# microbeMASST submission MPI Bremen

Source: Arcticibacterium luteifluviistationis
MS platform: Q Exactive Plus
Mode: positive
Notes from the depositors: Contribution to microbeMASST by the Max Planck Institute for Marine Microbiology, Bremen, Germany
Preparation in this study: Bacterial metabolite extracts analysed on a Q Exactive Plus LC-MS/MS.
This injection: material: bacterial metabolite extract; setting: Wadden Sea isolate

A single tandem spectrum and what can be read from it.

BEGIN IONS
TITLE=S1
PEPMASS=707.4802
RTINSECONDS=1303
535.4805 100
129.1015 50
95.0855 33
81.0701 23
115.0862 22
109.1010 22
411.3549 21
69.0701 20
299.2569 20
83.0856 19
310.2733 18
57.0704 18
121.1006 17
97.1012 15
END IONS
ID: Tentative composition C37H68N2NaO9+. This ion alone may not settle the call.
